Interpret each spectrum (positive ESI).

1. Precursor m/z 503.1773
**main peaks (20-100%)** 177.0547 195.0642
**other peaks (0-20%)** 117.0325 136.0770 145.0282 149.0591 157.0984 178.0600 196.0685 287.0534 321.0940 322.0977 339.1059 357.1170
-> Best ion formula, uncertain: C22H31O13+. Estimated probability 0.75. Elutes at 3.4 min.
Fragment ions: 145.0282 = C9H5O2+; 177.0547 = C10H9O3+; 195.0642 = C10H11O4+; 339.1059 = C16H19O8+; 357.1170 = C16H21O9+
Chance of each structure for C22H30O13 [M+H]+: Clemomandshuricoside B, COc1cc(C=CC(=O)OC2OC(COC3OC(C)C(O)C(O)C3O)C(O)C(O)C2O)ccc1O (0.12); not listed (0.88)

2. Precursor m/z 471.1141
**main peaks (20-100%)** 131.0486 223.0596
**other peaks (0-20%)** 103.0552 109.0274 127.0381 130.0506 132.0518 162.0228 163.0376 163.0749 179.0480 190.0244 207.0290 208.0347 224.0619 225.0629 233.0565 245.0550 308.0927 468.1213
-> Not annotated. Elutes at 3.4 min.

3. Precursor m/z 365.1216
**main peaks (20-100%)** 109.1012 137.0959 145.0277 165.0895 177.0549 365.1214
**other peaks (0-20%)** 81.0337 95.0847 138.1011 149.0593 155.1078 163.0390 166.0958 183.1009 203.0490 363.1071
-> By mass alone: 109.1012 C8H13+, 95.0847 C7H11+, 81.0337 C5H5O+. Elutes at 3.4 min.

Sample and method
Source given for the study: food metagenome
MS platform: maXis
Preparation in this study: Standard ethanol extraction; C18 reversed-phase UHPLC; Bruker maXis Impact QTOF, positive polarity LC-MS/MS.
Extract: ethanol
Material: purple carrot
Method: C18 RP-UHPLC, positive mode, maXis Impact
Study: GFOP - Food - Plate20 fruit/veg
Keywords: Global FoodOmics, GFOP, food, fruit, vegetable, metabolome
